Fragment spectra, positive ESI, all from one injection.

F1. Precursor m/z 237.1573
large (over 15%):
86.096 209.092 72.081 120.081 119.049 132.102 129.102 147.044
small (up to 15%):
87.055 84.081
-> Fragments with one fitting formula: 132.102 C6H14NO2+, 129.102 C6H13N2O+, 87.055 C3H7N2O+, 86.096 C5H12N+, 84.081 C5H10N+, 72.081 C4H10N+. Commonly read as 86.096 (leucine or isoleucine immonium), though other structures fit. No confident formula. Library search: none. tR 7.7 min.

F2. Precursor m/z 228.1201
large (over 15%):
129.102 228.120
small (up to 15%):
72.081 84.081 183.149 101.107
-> Composition C9H19NNaO4+; not identified further. Another ion of the same compound would help confirm this. tR 7.6 min.

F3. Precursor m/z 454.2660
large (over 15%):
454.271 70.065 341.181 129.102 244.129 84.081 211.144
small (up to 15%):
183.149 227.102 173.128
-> Fragments with one fitting formula: 173.128 C8H17N2O2+, 129.102 C6H13N2O+, 84.081 C5H10N+, 70.065 C4H8N+. Commonly read as 84.081 (lysine or pipecolate immonium), 70.065 (proline immonium), though other structures fit. Tentative formulas, best first: C21H36N5O6+ 0.19. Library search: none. tR 7.7 min.

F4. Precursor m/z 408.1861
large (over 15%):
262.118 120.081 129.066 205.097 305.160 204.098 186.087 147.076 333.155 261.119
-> [M+H]+ of C18H25N5O6; a weak lead is CC(NC(=O)CNC(=O)CNC(=O)C(N)Cc1ccccc1)C(=O)NCC(=O)O or something close to it. Class: Polypeptides. (p = 0.66). tR 7.6 min.
Fragment ions: m/z 120.081 C8H10N+; m/z 129.066 C5H9N2O2+; m/z 147.076 C5H11N2O3+; m/z 186.087 C7H12N3O3+; m/z 204.098 C7H14N3O4+; m/z 205.097 C11H13N2O2+; m/z 261.119 C9H17N4O5+; m/z 262.118 C13H16N3O3+; m/z 305.160 C15H21N4O3+; m/z 333.155 C16H21N4O4+
Structure candidates for C18H25N5O6 [M+H]+, most likely first: CC(NC(=O)CNC(=O)CNC(=O)C(N)Cc1ccccc1)C(=O)NCC(=O)O (66%); not listed (34%)

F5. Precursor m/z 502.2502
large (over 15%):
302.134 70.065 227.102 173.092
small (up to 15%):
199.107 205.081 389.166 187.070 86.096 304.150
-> Tentative composition C21H36N5O9+. (p = 0.68). tR 7.6 min.
Fragment ions: m/z 70.065 C4H8N+; m/z 86.096 C5H12N+; m/z 173.092 C7H13N2O3+; m/z 187.070 C7H11N2O4+; m/z 199.107 C9H15N2O3+; m/z 205.081 C7H13N2O5+; m/z 227.102 C10H15N2O4+; m/z 302.134 C12H20N3O6+; m/z 304.150 C12H22N3O6+; m/z 389.166 C15H25N4O8+

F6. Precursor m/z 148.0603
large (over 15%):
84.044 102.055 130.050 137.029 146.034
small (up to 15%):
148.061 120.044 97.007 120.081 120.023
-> Likely glutamic acid, NC(CCC(=O)O)C(=O)O (C5H9NO4, [M+H]+). Class: Carboxylic acids and derivatives. A better scan would help confirm this. (p = 0.87). tR 7.6 min.
Fragment ions: m/z 84.044 C4H6NO+; m/z 102.055 C4H8NO2+; m/z 130.050 C5H8NO3+; m/z 148.061 precursor
Structure candidates for C5H9NO4 [M+H]+, most likely first: glutamic acid, NC(CCC(=O)O)C(=O)O (87%); not listed (13%)

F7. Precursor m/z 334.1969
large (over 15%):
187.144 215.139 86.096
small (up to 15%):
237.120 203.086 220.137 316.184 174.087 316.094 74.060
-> C14H28N3O6+; most likely C14H27N3O6 as [M+H]+. No structure assigned. A better scan would help confirm this. (p = 0.74). tR 7.4 min.
Fragment ions: m/z 74.060 C3H8NO+; m/z 86.096 C5H12N+; m/z 174.087 C6H12N3O3+; m/z 187.144 C9H19N2O2+; m/z 215.139 C10H19N2O3+
Structure candidates for C14H27N3O6 [M+H]+, most likely first: Thr-Leu-Thr, CC(C)CC(NC(=O)C(N)C(C)O)C(=O)NC(C(=O)O)C(C)O (14%); Thr-Ile-Thr, CCC(C)C(NC(=O)C(N)C(C)O)C(=O)NC(C(=O)O)C(C)O (8%); not listed (78%)

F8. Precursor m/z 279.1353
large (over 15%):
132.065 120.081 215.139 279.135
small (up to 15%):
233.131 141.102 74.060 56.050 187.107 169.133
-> Fragments with one fitting formula: 169.133 C9H17N2O+, 141.102 C7H13N2O+, 132.065 C5H10NO3+, 120.081 C8H10N+, 74.060 C3H8NO+, 56.050 C3H6N+. Commonly read as 120.081 (phenylalanine immonium), though other structures fit. No confident formula. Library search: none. tR 7.7 min.

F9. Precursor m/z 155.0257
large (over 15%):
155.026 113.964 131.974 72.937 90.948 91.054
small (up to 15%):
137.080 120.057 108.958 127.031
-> Likely inorganic or metal-containing ion. (p = 0.80). tR 7.8 min.

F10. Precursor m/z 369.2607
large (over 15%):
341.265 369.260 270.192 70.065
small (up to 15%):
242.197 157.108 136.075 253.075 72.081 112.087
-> Precursor loses CO to 341.265. Fragments with one fitting formula: 157.108 C6H13N4O+, 136.075 C8H10NO+, 112.087 C5H10N3+, 72.081 C4H10N+, 70.065 C4H8N+. Commonly read as 70.065 (proline immonium), though other structures fit. Tentative formulas, best first: C17H33N6O3+ 0.45. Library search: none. tR 7.6 min.

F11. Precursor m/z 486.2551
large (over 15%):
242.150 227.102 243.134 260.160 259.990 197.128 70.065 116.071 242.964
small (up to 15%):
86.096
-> Tentative composition C21H36N5O8+. (p = 0.78). tR 7.6 min.
Fragment ions: m/z 70.065 C4H8N+; m/z 86.096 C5H12N+; m/z 116.071 C5H10NO2+; m/z 197.128 C10H17N2O2+; m/z 227.102 C10H15N2O4+; m/z 242.150 C11H20N3O3+; m/z 243.134 C11H19N2O4+; m/z 260.160 C11H22N3O4+

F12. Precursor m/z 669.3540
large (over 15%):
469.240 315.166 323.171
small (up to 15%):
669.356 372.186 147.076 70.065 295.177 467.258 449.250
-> Fragments with one fitting formula: 147.076 C5H11N2O3+, 70.065 C4H8N+. Tentative formulas, best first: C28H53N4O14+ 0.17. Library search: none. tR 7.5 min.

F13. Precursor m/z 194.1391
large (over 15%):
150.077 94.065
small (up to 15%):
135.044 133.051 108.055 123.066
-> Fragments with one fitting formula: 150.077 C6H8N5+, 108.055 C5H6N3+. Tentative formulas, best first: C9H16N5+ 0.37. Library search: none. tR 7.8 min.

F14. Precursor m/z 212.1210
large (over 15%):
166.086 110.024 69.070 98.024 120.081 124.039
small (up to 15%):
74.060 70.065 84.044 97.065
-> Fragments with one fitting formula: 120.081 C8H10N+, 70.065 C4H8N+, 69.070 C5H9+. Commonly read as 120.081 (phenylalanine immonium), though other structures fit. No confident formula. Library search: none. tR 7.5 min.

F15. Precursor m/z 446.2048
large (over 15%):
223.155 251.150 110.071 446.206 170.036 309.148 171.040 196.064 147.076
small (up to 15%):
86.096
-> Fragments with one fitting formula: 171.040 C6H7N2O4+, 147.076 C5H11N2O3+, 110.071 C5H8N3+, 86.096 C5H12N+. Commonly read as 110.071 (histidine immonium), though other structures fit. No confident formula. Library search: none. tR 7.7 min.

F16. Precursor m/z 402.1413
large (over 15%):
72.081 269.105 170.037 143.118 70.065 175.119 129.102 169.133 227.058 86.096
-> Tentative composition C17H25ClN3O6+. (p = 0.61). tR 7.8 min.
Fragment ions: m/z 70.065 C4H8N+; m/z 72.081 C4H10N+; m/z 86.096 C5H12N+; m/z 129.102 C6H13N2O+; m/z 143.118 C7H15N2O+; m/z 169.133 C9H17N2O+; m/z 170.037 C8H9ClNO+; m/z 227.058 C10H12ClN2O2+; m/z 269.105 C13H18ClN2O2+

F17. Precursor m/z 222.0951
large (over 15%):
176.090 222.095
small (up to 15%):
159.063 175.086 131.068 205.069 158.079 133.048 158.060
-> Composition C11H13N2O3+; not identified further. The selected precursor is its M+1 isotope peak. tR 7.4 min.

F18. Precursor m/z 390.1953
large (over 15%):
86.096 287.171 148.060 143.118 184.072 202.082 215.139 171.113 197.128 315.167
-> Fragments with one fitting formula: 171.113 C8H15N2O2+, 148.060 C5H10NO4+, 143.118 C7H15N2O+, 86.096 C5H12N+. No confident formula. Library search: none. tR 7.5 min.

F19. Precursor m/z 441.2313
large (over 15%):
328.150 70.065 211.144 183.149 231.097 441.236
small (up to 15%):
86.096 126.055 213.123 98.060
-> Fragments with one fitting formula: 126.055 C6H8NO2+, 98.060 C5H8NO+, 86.096 C5H12N+, 70.065 C4H8N+. Commonly read as 70.065 (proline immonium), though other structures fit. Tentative formulas, best first: C18H34N4NaO7+ 0.23. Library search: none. tR 7.9 min.

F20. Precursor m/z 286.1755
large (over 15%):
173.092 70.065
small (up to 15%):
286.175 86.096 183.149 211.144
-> [M+H]+ of C13H23N3O4; a weak lead is Ile-Pro-Gly, CCC(C)C(N)C(=O)N1CCCC1C(=O)NCC(=O)O or something close to it. Class: Carboxylic acids and derivatives. (p = 0.51). tR 7.7 min.
Fragment ions: m/z 70.065 C4H8N+; m/z 86.096 C5H12N+; m/z 173.092 C7H13N2O3+; m/z 183.149 C10H19N2O+; m/z 211.144 C11H19N2O2+; m/z 286.175 precursor
Structure candidates for C13H23N3O4 [M+H]+, most likely first: Leu-Pro-Gly, CC(C)CC(N)C(=O)N1CCCC1C(=O)NCC(=O)O (30%); Ile-Pro-Gly, CCC(C)C(N)C(=O)N1CCCC1C(=O)NCC(=O)O (10%); not listed (60%)

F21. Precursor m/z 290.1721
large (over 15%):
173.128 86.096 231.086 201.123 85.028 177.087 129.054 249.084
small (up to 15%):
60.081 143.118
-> Fragments with one fitting formula: 173.128 C8H17N2O2+, 143.118 C7H15N2O+, 129.054 C6H9O3+, 86.096 C5H12N+, 85.028 C4H5O2+, 60.081 C3H10N+. Commonly read as 86.096 (leucine or isoleucine immonium), 85.028 (the acylcarnitine marker), though other structures fit. No confident formula. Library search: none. tR 7.6 min.

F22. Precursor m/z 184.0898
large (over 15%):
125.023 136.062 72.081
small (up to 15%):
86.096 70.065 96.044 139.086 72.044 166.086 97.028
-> Fragments with one fitting formula: 72.081 C4H10N+, 70.065 C4H8N+. No confident formula. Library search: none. tR 7.7 min.

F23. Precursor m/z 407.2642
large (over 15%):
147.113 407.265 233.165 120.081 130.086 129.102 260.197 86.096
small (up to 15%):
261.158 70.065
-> [M+H]+ of C21H34N4O4; a weak lead is FIK, CCC(C)C(NC(=O)C(N)Cc1ccccc1)C(=O)NC(CCCCN)C(=O)O or something close to it. Class: Polypeptides. (p = 0.53). tR 7.8 min.
Fragment ions: m/z 70.065 C4H8N+; m/z 86.096 C5H12N+; m/z 120.081 C8H10N+; m/z 129.102 C6H13N2O+; m/z 130.086 C6H12NO2+; m/z 147.113 C6H15N2O2+; m/z 233.165 C14H21N2O+; m/z 260.197 C12H26N3O3+; m/z 261.158 C15H21N2O2+; m/z 407.265 precursor
Structure candidates for C21H34N4O4 [M+H]+, most likely first: phenylalanylleucyllysine, CC(C)CC(NC(=O)C(N)Cc1ccccc1)C(=O)NC(CCCCN)C(=O)O (19%); FIK, CCC(C)C(NC(=O)C(N)Cc1ccccc1)C(=O)NC(CCCCN)C(=O)O (13%); leucylphenylalanyllysine, CC(C)CC(N)C(=O)NC(Cc1ccccc1)C(=O)NC(CCCCN)C(=O)O (3%); not listed (65%)

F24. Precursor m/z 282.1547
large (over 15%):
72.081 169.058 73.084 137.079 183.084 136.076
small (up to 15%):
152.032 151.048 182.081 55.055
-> Fragments with one fitting formula: 72.081 C4H10N+. No confident formula. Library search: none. tR 7.6 min.

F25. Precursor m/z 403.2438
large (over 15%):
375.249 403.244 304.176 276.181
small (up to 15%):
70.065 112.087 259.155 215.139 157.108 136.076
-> C20H31N6O3+; most likely C20H30N6O3 as [M+H]+. No structure assigned. Class: Carboxylic acids and derivatives. (p = 0.79). tR 7.7 min.
Fragment ions: m/z 70.065 C4H8N+; m/z 112.087 C5H10N3+; m/z 136.076 C8H10NO+; m/z 157.108 C6H13N4O+; m/z 215.139 C10H19N2O3+; m/z 259.155 C14H19N4O+; m/z 276.181 C14H22N5O+; m/z 304.176 C15H22N5O2+; m/z 375.249 C19H31N6O2+; m/z 403.244 precursor

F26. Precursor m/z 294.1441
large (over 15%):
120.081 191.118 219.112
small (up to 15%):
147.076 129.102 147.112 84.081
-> Likely Phe-Ala-Gly, CC(NC(=O)C(N)Cc1ccccc1)C(=O)NCC(=O)O or a close isomer (C14H19N3O4, [M+H]+). Class: Polypeptides. (p = 0.77). tR 7.5 min.
Fragment ions: m/z 120.081 C8H10N+; m/z 147.076 C5H11N2O3+; m/z 191.118 C11H15N2O+; m/z 219.112 C12H15N2O2+
Structure candidates for C14H19N3O4 [M+H]+, most likely first: Phe-Ala-Gly, CC(NC(=O)C(N)Cc1ccccc1)C(=O)NCC(=O)O (77%); not listed (23%)

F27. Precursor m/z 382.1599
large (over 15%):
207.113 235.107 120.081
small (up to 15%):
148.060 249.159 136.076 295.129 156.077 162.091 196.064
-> [M+H]+ of C17H23N3O7; a weak lead is Ser-Phe-Glu, NC(CO)C(=O)NC(Cc1ccccc1)C(=O)NC(CCC(=O)O)C(=O)O or something close to it. Class: Polypeptides. (p = 0.69). tR 7.9 min.
Fragment ions: m/z 120.081 C8H10N+; m/z 136.076 C8H10NO+; m/z 148.060 C5H10NO4+; m/z 156.077 C6H10N3O2+; m/z 162.091 C10H12NO+; m/z 207.113 C11H15N2O2+; m/z 235.107 C12H15N2O3+; m/z 249.159 C14H21N2O2+; m/z 295.129 C14H19N2O5+
Structure candidates for C17H23N3O7 [M+H]+, most likely first: Ser-Phe-Glu, NC(CO)C(=O)NC(Cc1ccccc1)C(=O)NC(CCC(=O)O)C(=O)O (69%); not listed (31%)

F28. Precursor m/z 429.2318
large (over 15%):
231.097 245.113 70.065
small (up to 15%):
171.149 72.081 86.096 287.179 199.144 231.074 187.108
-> Fragments with one fitting formula: 171.149 C9H19N2O+, 72.081 C4H10N+, 70.065 C4H8N+. Commonly read as 70.065 (proline immonium), though other structures fit. No confident formula. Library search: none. tR 7.6 min.

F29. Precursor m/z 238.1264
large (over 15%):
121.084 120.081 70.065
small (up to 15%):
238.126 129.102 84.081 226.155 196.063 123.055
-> Composition C12H17N2O3+; not identified further. The selected precursor is its M+1 isotope peak. tR 7.6 min.

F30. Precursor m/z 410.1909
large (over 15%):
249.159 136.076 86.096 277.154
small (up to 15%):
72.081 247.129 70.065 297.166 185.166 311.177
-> C19H28N3O7+; most likely C19H27N3O7 as [M+H]+. No structure assigned. Class: Polypeptides. (p = 0.95). tR 7.9 min.
Fragment ions: m/z 70.065 C4H8N+; m/z 72.081 C4H10N+; m/z 86.096 C5H12N+; m/z 136.076 C8H10NO+; m/z 185.166 C10H21N2O+; m/z 247.129 C10H19N2O5+; m/z 249.159 C14H21N2O2+; m/z 277.154 C15H21N2O3+
Structure candidates for C19H27N3O7 [M+H]+, most likely first: Leu-Tyr-Asp, CC(C)CC(N)C(=O)NC(Cc1ccc(O)cc1)C(=O)NC(CC(=O)O)C(=O)O (13%); Tyr-Leu-Asp, CC(C)CC(NC(=O)C(N)Cc1ccc(O)cc1)C(=O)NC(CC(=O)O)C(=O)O (4%); not listed (83%)

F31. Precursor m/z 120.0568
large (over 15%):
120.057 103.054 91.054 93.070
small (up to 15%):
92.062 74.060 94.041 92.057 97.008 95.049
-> Fragments with one fitting formula: 103.054 C8H7+, 91.054 C7H7+. Commonly read as 91.054 (benzyl or tropylium), though other structures fit. No confident formula. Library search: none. tR 7.5 min.

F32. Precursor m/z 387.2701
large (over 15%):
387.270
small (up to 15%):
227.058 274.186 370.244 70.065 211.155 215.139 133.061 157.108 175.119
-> C17H35N6O4+; most likely C17H34N6O4 as [M+H]+. No structure assigned. Class: Polypeptides. (p = 0.99). tR 7.7 min.
Fragment ions: m/z 70.065 C4H8N+; m/z 133.061 C4H9N2O3+; m/z 157.108 C6H13N4O+; m/z 175.119 C6H15N4O2+; m/z 211.155 C10H19N4O+; m/z 215.139 C10H19N2O3+; m/z 274.186 C11H24N5O3+; m/z 370.244 C17H32N5O4+; m/z 387.270 precursor
Structure candidates for C17H34N6O4 [M+H]+, most likely first: Arg-Val-Ile, CCC(C)C(NC(=O)C(NC(=O)C(N)CCCN=C(N)N)C(C)C)C(=O)O (21%); Arg-Val-Leu, CC(C)CC(NC(=O)C(NC(=O)C(N)CCCN=C(N)N)C(C)C)C(=O)O (5%); not listed (74%)

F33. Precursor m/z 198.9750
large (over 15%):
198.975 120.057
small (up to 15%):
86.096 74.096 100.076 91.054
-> No confident formula. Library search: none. tR 7.9 min.

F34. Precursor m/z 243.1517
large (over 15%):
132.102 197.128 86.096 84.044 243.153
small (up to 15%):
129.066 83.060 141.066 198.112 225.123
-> Fragments with one fitting formula: 86.096 C5H12N+, 84.044 C4H6NO+, 83.060 C4H7N2+. Commonly read as 86.096 (leucine or isoleucine immonium), 84.044 (glutamate or glutamine fragment), though other structures fit. No confident formula. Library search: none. tR 7.6 min.

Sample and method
Source: Homo sapiens
Material: vaginal fluid
Method: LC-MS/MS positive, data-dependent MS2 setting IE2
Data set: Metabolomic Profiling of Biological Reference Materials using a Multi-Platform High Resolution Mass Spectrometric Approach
